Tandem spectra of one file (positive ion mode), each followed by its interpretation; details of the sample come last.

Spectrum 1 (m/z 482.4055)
SMALL PEAKS (≤ 10 %): 57.071 [C4H9+]; 71.086 [C5H11+]; 85.102 [C6H13+]; 91.932; 103.040 [C4H7O3+]; 104.108; 147.081 [C10H11O+]; 284.179; 316.131; 359.154; 466.223 | MID-SIZE PEAKS (10–40 %): 59.061; 177.112; 315.128; 465.220 | BIG PEAKS (> 40 %): 89.060; 133.086; 283.176 [C12H27O7+]
Annotation: Likely formula C25H52O7 ([M+NH4]+, ion C25H56NO7+). Confidence 0.72. Observed at 258 s.
Candidates for C25H52O7 [M+NH4]+, with the chance of each: CCCCCCCCCCCCCOCCOCCOCCOCCOCCOCCO: 0.12; CCCCCCCCCCCC(C)OCCOCCOCCOCCOCCOCCO (in silico): 0.06; CCCCCCCC(CCCCC)OCCOCCOCCOCCOCCOCCO: 0.04; something else: 0.78

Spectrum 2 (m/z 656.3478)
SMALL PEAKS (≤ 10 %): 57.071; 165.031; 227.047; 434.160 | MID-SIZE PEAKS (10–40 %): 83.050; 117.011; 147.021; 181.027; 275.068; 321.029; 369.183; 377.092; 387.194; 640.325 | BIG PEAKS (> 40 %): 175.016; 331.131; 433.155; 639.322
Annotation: Mass differences fit NH3 to 639.322. By mass alone: 57.071 C4H9+. Observed at 259 s.

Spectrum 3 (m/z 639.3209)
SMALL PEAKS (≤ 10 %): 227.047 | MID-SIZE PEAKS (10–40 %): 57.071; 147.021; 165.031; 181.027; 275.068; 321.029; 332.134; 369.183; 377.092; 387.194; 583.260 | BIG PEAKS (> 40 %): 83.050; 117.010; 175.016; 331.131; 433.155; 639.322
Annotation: Mass differences fit C4H8 to 583.260. By mass alone: 57.071 C4H9+. Observed at 259 s.

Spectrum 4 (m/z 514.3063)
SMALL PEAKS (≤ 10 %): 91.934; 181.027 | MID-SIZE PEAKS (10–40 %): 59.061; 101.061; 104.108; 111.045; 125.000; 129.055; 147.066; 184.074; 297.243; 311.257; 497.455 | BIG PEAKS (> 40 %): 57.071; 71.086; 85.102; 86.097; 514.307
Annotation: By mass alone: 104.108 C5H14NO+, 86.097 C5H12N+, 85.102 C6H13+, 71.086 C5H11+, 59.061 C2H7N2+, 57.071 C4H9+. Commonly read as 104.108 (choline), though other structures fit. Observed at 260 s.

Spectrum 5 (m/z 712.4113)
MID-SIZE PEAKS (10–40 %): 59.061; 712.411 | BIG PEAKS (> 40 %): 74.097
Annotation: By mass alone: 74.097 C4H12N+, 59.061 C2H7N2+. Observed at 260 s.

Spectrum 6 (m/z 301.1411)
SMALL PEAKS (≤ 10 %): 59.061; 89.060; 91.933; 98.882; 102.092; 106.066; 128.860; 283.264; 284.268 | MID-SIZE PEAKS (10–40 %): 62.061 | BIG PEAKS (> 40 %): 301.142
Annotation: By mass alone: 106.066 C7H8N+, 89.060 C4H9O2+, 62.061 C2H8NO+, 59.061 C2H7N2+. Commonly read as 89.060 (polyethylene glycol unit), though other structures fit. Observed at 260 s.

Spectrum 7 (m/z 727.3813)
MID-SIZE PEAKS (10–40 %): 88.113 [C5H14N+]; 727.385 [C36H61N2O9P2+ (precursor)] | BIG PEAKS (> 40 %): 59.061 [C2H7N2+]
Annotation: Tentative composition C36H61N2O9P2+. This ion alone may not settle the call. Confidence 0.54. Observed at 260 s.

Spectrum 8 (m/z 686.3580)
SMALL PEAKS (≤ 10 %): 57.071 [C4H9+]; 147.117 [C11H15+]; 175.016 [C6H8O4P+]; 241.063 [C11H14O4P+]; 245.094 [C11H18O4P+]; 370.187; 614.273 | MID-SIZE PEAKS (10–40 %): 189.032 [C7H10O4P+]; 227.047 [C10H12O4P+]; 283.110 [C14H20O4P+]; 313.120 [C15H22O5P+]; 557.208 [C26H39O9P2+]; 613.270 [C30H47O9P2+]; 670.336 | BIG PEAKS (> 40 %): 83.050 [C5H7O+]; 181.026 [C5H10O5P+]; 369.183 [C19H30O5P+]; 669.333 [C34H55O9P2+]
Annotation: Likely formula C34H54O9P2 ([M+NH4]+, ion C34H58NO9P2+). Confidence 0.79. Observed at 260 s.

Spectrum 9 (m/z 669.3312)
SMALL PEAKS (≤ 10 %): 57.071 [C4H9+]; 129.070 [C10H9+]; 175.016 [C6H8O4P+]; 241.063 [C11H14O4P+]; 245.094 [C11H18O4P+]; 370.187; 614.274 | MID-SIZE PEAKS (10–40 %): 147.117 [C11H15+]; 189.032 [C7H10O4P+]; 227.047 [C10H12O4P+]; 283.110 [C14H20O4P+]; 313.121 [C15H22O5P+]; 557.208 [C26H39O9P2+]; 613.271 [C30H47O9P2+] | BIG PEAKS (> 40 %): 83.050 [C5H7O+]; 181.026 [C5H10O5P+]; 369.183 [C19H30O5P+]; 669.333 [C34H55O9P2+ (precursor)]
Annotation: Likely formula C34H54O9P2 ([M+H]+, ion C34H55O9P2+). Confidence 0.84. Observed at 260 s.
Candidates for C34H54O9P2 [M+H]+, with the chance of each: COP(=O)(OCC1(CO)COP(=O)(Oc2ccc(C(C)(C)C)cc2C(C)(C)C)OC1)Oc1ccc(C(C)(C)C)cc1C(C)(C)C (in silico): 0.19; something else: 0.81

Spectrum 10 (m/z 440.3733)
SMALL PEAKS (≤ 10 %): 71.050; 71.086 [C5H11+]; 81.071 [C6H9+]; 95.086; 100.048; 133.086; 263.237 [C18H31O+]; 405.278; 423.188 | MID-SIZE PEAKS (10–40 %): 89.060; 317.125; 440.374 [C26H50NO4+ (precursor)] | BIG PEAKS (> 40 %): 99.045 [C5H7O2+]
Annotation: Tentative composition C26H50NO4+. Confidence 0.80. Observed at 261 s.

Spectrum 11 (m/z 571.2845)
SMALL PEAKS (≤ 10 %): 59.061 [C2H7N2+] | MID-SIZE PEAKS (10–40 %): 57.071 [C4H9+]; 83.050 [C5H7O+]; 86.097 [C5H12N+]; 88.113 [C5H14N+]; 89.060; 91.055 [C7H7+]; 91.930; 131.086 [C10H11+]; 133.086; 147.081 [C10H11O+]; 258.110; 301.156 [C17H21N2O3+] | BIG PEAKS (> 40 %): 104.108 [C5H14NO+]; 107.050 [C7H7O+]; 159.081 [C11H11O+]; 189.032 [C9H5N2O3+]; 245.094 [C13H13N2O3+]
Annotation: Tentative composition C34H39N2O6+. The call may need more than this one scan. Confidence 0.54. Observed at 262 s.
Candidates for C34H38N2O6 [M+H]+, with the chance of each: O=C(C1C=CC(c2ccc3c(c2)OCO3)C(C=Cc2ccc3c(c2)OCO3)C1C(=O)N1CCCCC1)N1CCCCC1: 0.13; O=C(C1C=CC(c2ccc3c(c2)OCO3)C(C(=O)N2CCCCC2)C1C=Cc1ccc2c(c1)OCO2)N1CCCCC1: 0.06; something else: 0.81

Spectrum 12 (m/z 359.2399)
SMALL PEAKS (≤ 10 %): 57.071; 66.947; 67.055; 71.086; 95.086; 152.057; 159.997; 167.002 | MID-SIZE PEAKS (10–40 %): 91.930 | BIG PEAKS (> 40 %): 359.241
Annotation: The ion is C17H36NaO6+. This ion alone may not settle the call. Observed at 262 s.

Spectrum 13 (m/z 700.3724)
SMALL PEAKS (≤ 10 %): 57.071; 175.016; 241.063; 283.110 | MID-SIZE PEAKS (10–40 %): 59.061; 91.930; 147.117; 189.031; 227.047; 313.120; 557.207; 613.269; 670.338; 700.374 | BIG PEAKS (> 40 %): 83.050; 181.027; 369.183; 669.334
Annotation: Mass differences fit CH5N to 669.334. By mass alone: 59.061 C2H7N2+, 57.071 C4H9+. Observed at 264 s.

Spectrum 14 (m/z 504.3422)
SMALL PEAKS (≤ 10 %): 71.074; 81.071 [C6H9+]; 88.113 [C5H14N+]; 91.933; 95.086 [C7H11+]; 146.982 [C2H5NaO4P+]; 184.073; 428.093; 446.273 | MID-SIZE PEAKS (10–40 %): 59.061; 102.128 [C6H16N+]; 104.108 [C5H14NO+]; 125.000; 163.016; 300.246; 445.271 [C21H43NaO6P+] | BIG PEAKS (> 40 %): 86.097 [C5H12N+]; 504.345 [C24H52NNaO6P+ (precursor)]
Annotation: A weak lead: LPC O-16:0, C24H52NO6P, [M+Na]+. This ion alone may not settle the call. Confidence 0.63. Observed at 264 s.

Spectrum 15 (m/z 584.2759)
SMALL PEAKS (≤ 10 %): 59.061; 91.928; 91.933; 102.128; 133.086; 316.133; 403.180 | MID-SIZE PEAKS (10–40 %): 73.029 [C3H5O2+]; 88.113; 89.061; 584.279 [C27H48Cl2NO8+ (precursor)] | BIG PEAKS (> 40 %): 103.040 [C4H7O3+]; 315.128 [C17H25Cl2O+]
Annotation: Tentative composition C27H48Cl2NO8+. Confidence 0.65. Observed at 266 s.
Candidates for C27H44Cl2O8 [M+NH4]+, with the chance of each: CCCCCCCCCc1cc(Cl)c(OCCOCCOCCOCCOCCOCC(=O)O)c(Cl)c1 (in silico): 0.08; CCCCCCCCCc1ccc(OCCOCCOCCOCCOCCOCC(=O)O)c(Cl)c1Cl (in silico): 0.03; something else: 0.89

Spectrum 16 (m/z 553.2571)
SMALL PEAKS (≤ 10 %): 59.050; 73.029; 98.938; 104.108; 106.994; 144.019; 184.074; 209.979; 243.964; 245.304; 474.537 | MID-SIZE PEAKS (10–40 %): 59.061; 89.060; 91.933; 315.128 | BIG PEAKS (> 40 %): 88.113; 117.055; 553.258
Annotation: By mass alone: 117.055 C5H9O3+, 104.108 C5H14NO+, 89.060 C4H9O2+, 88.113 C5H14N+, 73.029 C3H5O2+, 59.061 C2H7N2+, 59.050 C3H7O+. Commonly read as 89.060 (polyethylene glycol unit), though other structures fit. Observed at 267 s.

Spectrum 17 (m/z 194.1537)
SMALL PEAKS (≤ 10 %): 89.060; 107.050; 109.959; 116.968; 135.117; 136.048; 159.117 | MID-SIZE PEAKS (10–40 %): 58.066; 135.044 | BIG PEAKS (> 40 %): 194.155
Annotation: Likely formula C12H19NO ([M+H]+, ion C12H20NO+). Observed at 267 s.

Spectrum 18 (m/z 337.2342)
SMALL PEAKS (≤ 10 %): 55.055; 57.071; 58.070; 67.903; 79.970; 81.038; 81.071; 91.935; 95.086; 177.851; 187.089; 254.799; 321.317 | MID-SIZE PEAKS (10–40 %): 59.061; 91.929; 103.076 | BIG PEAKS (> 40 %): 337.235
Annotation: The ion is C18H34NaO4+. This ion alone may not settle the call. Observed at 268 s.

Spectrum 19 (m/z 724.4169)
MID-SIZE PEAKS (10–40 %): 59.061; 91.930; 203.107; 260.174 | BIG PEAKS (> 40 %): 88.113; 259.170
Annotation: By mass alone: 88.113 C5H14N+, 59.061 C2H7N2+. Observed at 269 s.

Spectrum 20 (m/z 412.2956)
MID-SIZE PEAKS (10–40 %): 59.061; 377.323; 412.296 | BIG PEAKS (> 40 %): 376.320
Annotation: Mass differences fit HCl to 376.320. By mass alone: 59.061 C2H7N2+. Observed at 270 s.

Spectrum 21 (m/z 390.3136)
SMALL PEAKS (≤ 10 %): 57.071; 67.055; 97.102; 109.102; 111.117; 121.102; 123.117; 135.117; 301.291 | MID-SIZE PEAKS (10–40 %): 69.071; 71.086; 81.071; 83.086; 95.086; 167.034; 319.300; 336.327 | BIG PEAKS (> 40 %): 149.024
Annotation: By mass alone: 109.102 C8H13+, 97.102 C7H13+, 95.086 C7H11+, 83.086 C6H11+, 81.071 C6H9+, 71.086 C5H11+, 69.071 C5H9+, 67.055 C5H7+, 57.071 C4H9+. Formula candidates: C21H45NO3P+ 0.46. Observed at 270 s.

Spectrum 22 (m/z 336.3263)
SMALL PEAKS (≤ 10 %): 57.071 [C4H9+]; 71.086 [C5H11+]; 79.055 [C6H7+]; 93.070 [C7H9+]; 98.053; 119.086 [C9H11+] | MID-SIZE PEAKS (10–40 %): 67.055 [C5H7+]; 69.071 [C5H9+]; 81.071 [C6H9+]; 83.086 [C6H11+]; 91.930; 95.086 [C7H11+]; 103.076; 109.102 [C8H13+]; 123.117 [C9H15+]; 319.300 [C22H39O+]; 336.325 [C22H42NO+ (precursor)] | BIG PEAKS (> 40 %): 59.061
Annotation: The ion is C22H42NO+. A better scan would help confirm this. Confidence 0.97. Observed at 271 s.

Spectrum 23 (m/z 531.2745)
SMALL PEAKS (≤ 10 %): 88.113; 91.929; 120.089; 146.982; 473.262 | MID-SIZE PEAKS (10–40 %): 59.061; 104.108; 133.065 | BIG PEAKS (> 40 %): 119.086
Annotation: By mass alone: 119.086 C9H11+, 104.108 C5H14NO+, 88.113 C5H14N+, 59.061 C2H7N2+. Commonly read as 104.108 (choline), though other structures fit. Formula candidates: C25H43N2O8S+ 0.09. Observed at 271 s.

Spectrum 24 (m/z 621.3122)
SMALL PEAKS (≤ 10 %): 57.071 [C4H9+]; 59.050 [C3H7O+]; 59.061; 69.035; 88.113; 91.931; 147.117 [C11H15+]; 184.074; 199.149 [C15H19+]; 227.047 [C10H12O4P+]; 236.911; 253.136; 509.189 [C25H35O7P2+]; 566.252 | MID-SIZE PEAKS (10–40 %): 83.050 [C5H7O+]; 433.154 [C19H31O7P2+]; 565.250 [C29H43O7P2+] | BIG PEAKS (> 40 %): 621.312 [C33H51O7P2+ (precursor)]
Annotation: Tentative composition C33H51O7P2+. Confidence 0.58. Observed at 272 s.
Candidates for C33H50O7P2 [M+H]+, with the chance of each: CC(C)(C)c1ccc(OP2OCC3(CO2)COP(=O)(Oc2ccc(C(C)(C)C)cc2C(C)(C)C)OC3)c(C(C)(C)C)c1: 0.30; something else: 0.70

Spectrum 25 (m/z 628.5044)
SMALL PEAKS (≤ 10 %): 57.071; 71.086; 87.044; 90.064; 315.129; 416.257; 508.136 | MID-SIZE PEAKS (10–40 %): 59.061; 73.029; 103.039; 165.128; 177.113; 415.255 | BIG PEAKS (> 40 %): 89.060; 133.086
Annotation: By mass alone: 103.039 C4H7O3+, 89.060 C4H9O2+, 87.044 C4H7O2+, 73.029 C3H5O2+, 59.061 C2H7N2+. Commonly read as 89.060 (polyethylene glycol unit), though other structures fit. Observed at 272 s.

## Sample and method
Species: Homo sapiens
Acquired on: Q-Exactive
Preparation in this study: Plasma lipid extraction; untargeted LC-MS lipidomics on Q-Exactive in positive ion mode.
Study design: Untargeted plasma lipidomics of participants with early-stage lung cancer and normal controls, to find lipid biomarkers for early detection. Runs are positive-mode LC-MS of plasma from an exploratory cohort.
Method: positive mode LC-MS, Q-Exactive
Material: plasma
Clinical group: normal control
Title: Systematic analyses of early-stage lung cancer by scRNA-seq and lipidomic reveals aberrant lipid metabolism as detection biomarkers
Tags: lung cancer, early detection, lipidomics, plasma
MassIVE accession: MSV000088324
